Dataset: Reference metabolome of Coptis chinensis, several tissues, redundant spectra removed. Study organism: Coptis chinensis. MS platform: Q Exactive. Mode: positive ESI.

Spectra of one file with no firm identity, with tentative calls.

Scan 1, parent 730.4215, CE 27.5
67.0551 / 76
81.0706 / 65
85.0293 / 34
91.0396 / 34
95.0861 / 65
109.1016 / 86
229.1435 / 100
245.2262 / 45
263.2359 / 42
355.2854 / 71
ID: By mass alone: 109.1016 C8H13+, 95.0861 C7H11+, 91.0396 C3H7O3+, 81.0706 C6H9+. No confident formula. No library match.

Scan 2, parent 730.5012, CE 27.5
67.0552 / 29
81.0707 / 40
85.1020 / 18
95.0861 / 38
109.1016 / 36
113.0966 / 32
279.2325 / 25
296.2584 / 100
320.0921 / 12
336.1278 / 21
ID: By mass alone: 113.0966 C7H13O+, 109.1016 C8H13+, 95.0861 C7H11+. No confident formula. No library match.

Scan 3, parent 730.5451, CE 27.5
60.0453 / 48 = C2H6NO+
67.0550 / 25 = C5H7+
81.0707 / 23 = C6H9+
95.0861 / 27 = C7H11+
121.1019 / 19 = C9H13+
131.0852 / 9 = C10H11+
260.2372 / 25 = C18H30N+
278.2480 / 18 = C18H32NO+
550.4822 / 85 = C34H64NO4+ loss of C6H12O6
568.4927 / 100 = C34H66NO5+ loss of C6H10O5
ID: Ion C40H76NO10+, likely [M+H]+ of C40H75NO10; structure open. Likely class: Sphingolipids.

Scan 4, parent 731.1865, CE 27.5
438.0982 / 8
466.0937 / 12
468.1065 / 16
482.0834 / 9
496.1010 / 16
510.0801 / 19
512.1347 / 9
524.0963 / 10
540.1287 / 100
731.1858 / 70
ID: Ranked ion formulas (unconfirmed): C40H31N2O12+, score 0.20. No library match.

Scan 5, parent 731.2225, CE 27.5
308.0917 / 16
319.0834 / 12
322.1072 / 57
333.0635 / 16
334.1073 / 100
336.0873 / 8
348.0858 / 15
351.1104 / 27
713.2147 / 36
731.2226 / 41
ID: Precursor loses H2O to 713.2147. Ranked ion formulas (unconfirmed): C41H35N2O11+, score 0.40. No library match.

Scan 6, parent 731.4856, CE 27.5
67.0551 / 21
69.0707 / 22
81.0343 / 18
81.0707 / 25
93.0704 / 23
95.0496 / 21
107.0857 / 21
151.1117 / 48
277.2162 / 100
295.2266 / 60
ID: By mass alone: 151.1117 C10H15O+, 107.0857 C8H11+, 95.0496 C6H7O+, 93.0704 C7H9+. No confident formula. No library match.

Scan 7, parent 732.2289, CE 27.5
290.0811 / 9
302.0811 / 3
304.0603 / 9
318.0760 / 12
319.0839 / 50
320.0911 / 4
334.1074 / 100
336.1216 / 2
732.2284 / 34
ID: Ranked ion formulas (unconfirmed): C38H38NO14+, score 0.48. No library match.

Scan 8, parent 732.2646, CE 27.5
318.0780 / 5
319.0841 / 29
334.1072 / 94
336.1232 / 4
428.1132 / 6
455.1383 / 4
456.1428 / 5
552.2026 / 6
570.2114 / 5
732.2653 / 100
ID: Ranked ion formulas (unconfirmed): C39H42NO13+, score 0.42. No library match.

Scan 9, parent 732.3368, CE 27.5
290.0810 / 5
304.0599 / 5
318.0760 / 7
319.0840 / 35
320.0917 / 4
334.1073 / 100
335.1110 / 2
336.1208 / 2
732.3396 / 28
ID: Ranked ion formulas (unconfirmed): C41H50NO11+, score 0.24. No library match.

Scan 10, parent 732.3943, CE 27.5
73.0291 / 27 = C3H5O2+
81.0706 / 21 = C6H9+
93.0705 / 21 = C7H9+
95.0859 / 19 = C7H11+
97.0290 / 15 = C5H5O2+
99.0446 / 100 = C5H7O2+
107.0859 / 21 = C8H11+
121.1010 / 19 = C9H13+
177.0540 / 18 = C10H9O3+
243.0862 / 21 = C11H15O6+
ID: Ion formula probably C39H58NO12+.

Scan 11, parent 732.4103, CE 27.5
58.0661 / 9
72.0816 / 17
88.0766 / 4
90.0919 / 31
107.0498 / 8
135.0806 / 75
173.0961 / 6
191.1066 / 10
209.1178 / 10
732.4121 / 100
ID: By mass alone: 135.0806 C9H11O+, 107.0498 C7H7O+, 90.0919 C4H12NO+. Ranked ion formulas (unconfirmed): C43H58NO9+, score 0.22. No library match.

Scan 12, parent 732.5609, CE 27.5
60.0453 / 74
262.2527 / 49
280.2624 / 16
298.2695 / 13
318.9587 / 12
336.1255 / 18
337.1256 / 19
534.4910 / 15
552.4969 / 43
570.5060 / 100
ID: Precursor loses C6H12O6 to 552.4969. No confident formula. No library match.

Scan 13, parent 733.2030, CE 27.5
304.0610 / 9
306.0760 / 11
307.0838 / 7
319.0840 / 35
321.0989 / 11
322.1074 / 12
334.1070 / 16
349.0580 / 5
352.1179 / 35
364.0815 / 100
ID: Ranked ion formulas (unconfirmed): C40H33N2O12+, score 0.20. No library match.

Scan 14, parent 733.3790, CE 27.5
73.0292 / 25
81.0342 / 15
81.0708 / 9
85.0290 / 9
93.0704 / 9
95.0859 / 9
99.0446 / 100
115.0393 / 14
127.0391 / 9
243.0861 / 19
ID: By mass alone: 127.0391 C6H7O3+, 115.0393 C5H7O3+, 99.0446 C5H7O2+, 95.0859 C7H11+, 93.0704 C7H9+, 85.0290 C4H5O2+, 81.0342 C5H5O+. Ranked ion formulas (unconfirmed): C39H57O13+, score 0.48. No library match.

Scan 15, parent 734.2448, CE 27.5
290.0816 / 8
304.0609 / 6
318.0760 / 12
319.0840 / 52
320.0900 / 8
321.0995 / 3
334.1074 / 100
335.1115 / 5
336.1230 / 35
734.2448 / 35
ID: Ranked ion formulas (unconfirmed): C38H40NO14+, score 0.47. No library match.

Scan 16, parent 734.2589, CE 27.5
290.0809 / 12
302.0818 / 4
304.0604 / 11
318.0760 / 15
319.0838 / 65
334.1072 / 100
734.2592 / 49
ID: Ranked ion formulas (unconfirmed): C28H45N3NaO18+, score 0.42; C42H40NO11+, score 0.20. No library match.

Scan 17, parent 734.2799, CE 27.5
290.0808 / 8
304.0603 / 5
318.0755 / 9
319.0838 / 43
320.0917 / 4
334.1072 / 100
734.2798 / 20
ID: Ranked ion formulas (unconfirmed): C39H44NO13+, score 0.44. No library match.

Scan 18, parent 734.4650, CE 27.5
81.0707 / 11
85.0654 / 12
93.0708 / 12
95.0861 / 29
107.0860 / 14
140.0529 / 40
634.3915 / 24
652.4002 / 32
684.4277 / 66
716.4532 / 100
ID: Precursor loses H2O to 716.4532. By mass alone: 107.0860 C8H11+, 95.0861 C7H11+, 85.0654 C5H9O+. No confident formula. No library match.

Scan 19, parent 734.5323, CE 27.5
67.0552 / 43 = C5H7+
69.0708 / 50 = C5H9+
71.0864 / 35 = C5H11+
81.0706 / 71 = C6H9+
83.0863 / 45 = C6H11+
95.0861 / 74 = C7H11+
97.1017 / 36 = C7H13+
109.1016 / 57 = C8H13+
280.2633 / 66 = C18H34NO+
298.2738 / 100 = C18H36NO2+
ID: Ion formula probably C39H77NO9P+.

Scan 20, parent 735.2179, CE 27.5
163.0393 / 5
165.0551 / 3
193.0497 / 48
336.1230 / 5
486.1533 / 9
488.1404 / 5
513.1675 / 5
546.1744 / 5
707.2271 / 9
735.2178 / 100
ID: Ranked ion formulas (unconfirmed): C40H35N2O12+, score 0.30. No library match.

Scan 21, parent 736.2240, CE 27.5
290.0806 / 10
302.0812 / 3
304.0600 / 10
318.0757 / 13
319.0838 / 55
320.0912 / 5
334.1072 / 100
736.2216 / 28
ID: Ranked ion formulas (unconfirmed): C37H38NO15+, score 0.54. Assuming C37H38NO15+: fragment formulas: 334.1072 C20H16NO4+, 320.0912 C19H14NO4+, 318.0757 C19H12NO4+, 304.0600 C18H10NO4+, 290.0806 C18H12NO3+. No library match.

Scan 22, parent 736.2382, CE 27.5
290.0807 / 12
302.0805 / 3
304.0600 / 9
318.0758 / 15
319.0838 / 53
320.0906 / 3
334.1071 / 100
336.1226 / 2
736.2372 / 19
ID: Ranked ion formulas (unconfirmed): C41H38NO12+, score 0.21. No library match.

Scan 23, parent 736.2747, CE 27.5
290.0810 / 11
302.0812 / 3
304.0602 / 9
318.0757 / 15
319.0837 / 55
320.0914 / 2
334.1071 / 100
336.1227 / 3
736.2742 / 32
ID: Ranked ion formulas (unconfirmed): C42H42NO11+, score 0.54. Top candidate: [M+H]+ of C42H41NO11. Assuming C42H42NO11+: assigned ions: 334.1071 C20H16NO4+, 318.0757 C19H12NO4+, 304.0602 C18H10NO4+, 290.0810 C18H12NO3+. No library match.

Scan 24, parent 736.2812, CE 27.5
181.0859 / 59 = C10H13O3+
199.0756 / 29 = C13H11O2+
205.0859 / 45 = C12H13O3+
319.0840 / 27 = C19H13NO4+•
320.0914 / 23 = C19H14NO4+
321.1112 / 28 = C20H17O4+
334.1072 / 53 = C20H16NO4+
336.1331 / 59
367.1539 / 100 = C22H23O5+
427.1756 / 25 = C24H27O7+
ID: Ion formula probably C35H46NO16+.

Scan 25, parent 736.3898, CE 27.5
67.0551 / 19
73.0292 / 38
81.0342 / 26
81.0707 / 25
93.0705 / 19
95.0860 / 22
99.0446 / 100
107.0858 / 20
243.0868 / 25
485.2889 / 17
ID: By mass alone: 107.0858 C8H11+, 99.0446 C5H7O2+, 95.0860 C7H11+, 93.0705 C7H9+, 81.0342 C5H5O+. No confident formula. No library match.

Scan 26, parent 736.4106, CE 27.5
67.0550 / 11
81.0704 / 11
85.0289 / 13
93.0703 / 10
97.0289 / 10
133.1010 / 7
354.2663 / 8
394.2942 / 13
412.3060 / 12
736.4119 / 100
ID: Precursor loses C12H20O10 to 412.3060. By mass alone: 133.1010 C10H13+, 97.0289 C5H5O2+, 93.0703 C7H9+, 85.0289 C4H5O2+, 81.0704 C6H9+. Ranked ion formulas (unconfirmed): C35H62NO15+, score 0.49. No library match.

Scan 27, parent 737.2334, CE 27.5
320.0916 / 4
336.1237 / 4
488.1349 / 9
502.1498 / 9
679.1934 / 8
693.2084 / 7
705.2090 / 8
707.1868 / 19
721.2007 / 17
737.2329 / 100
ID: Precursor loses CH4O to 705.2090. Ranked ion formulas (unconfirmed): C40H37N2O12+, score 0.20. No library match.

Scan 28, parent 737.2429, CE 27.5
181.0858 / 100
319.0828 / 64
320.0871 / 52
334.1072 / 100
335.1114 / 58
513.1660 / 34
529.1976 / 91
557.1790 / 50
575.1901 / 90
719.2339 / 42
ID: Precursor loses H2O to 719.2339, C6H10O5 to 575.1901, C6H12O6 to 557.1790. No confident formula. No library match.

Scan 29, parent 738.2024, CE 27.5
165.0550 / 5 = C9H9O3+
178.0499 / 21 = C9H8NO3+
320.0912 / 7 = C19H14NO4+
334.1077 / 6 = C20H16NO4+
336.1225 / 7 = C20H18NO4+
337.0578 / 8
352.0816 / 100 = C19H14NO6+
352.1467 / 10
370.0920 / 54 = C19H16NO7+
738.1924 / 8
ID: Ion formula probably C36H36NO16+.

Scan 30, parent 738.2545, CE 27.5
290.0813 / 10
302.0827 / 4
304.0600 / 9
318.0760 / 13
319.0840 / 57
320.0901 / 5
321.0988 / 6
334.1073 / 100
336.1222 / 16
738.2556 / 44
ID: Ranked ion formulas (unconfirmed): C41H40NO12+, score 0.56. Top candidate: [M+H]+ of C41H39NO12. Assuming C41H40NO12+: peaks explained: 336.1222 C20H18NO4+, 334.1073 C20H16NO4+, 318.0760 C19H12NO4+, 304.0600 C18H10NO4+, 290.0813 C18H12NO3+. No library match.

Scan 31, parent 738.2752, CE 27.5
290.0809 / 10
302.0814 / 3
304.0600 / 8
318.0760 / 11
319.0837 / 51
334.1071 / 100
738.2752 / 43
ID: Ranked ion formulas (unconfirmed): C38H44NO14+, score 0.48. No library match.

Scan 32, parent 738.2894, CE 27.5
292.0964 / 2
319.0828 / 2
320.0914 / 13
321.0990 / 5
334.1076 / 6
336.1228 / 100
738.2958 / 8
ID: Ranked ion formulas (unconfirmed): C42H44NO11+, score 0.28. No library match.

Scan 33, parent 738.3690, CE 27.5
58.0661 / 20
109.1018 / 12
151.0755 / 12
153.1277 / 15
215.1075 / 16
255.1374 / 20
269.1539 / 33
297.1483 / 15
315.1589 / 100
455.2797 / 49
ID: By mass alone: 153.1277 C10H17O+, 109.1018 C8H13+. Ranked ion formulas (unconfirmed): C37H56NO14+, score 0.48. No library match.

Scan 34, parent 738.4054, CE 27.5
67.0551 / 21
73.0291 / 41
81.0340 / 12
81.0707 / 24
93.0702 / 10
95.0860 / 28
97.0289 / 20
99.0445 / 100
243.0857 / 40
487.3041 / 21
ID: By mass alone: 99.0445 C5H7O2+, 97.0289 C5H5O2+, 95.0860 C7H11+, 93.0702 C7H9+, 81.0340 C5H5O+, 73.0291 C3H5O2+. No confident formula. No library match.
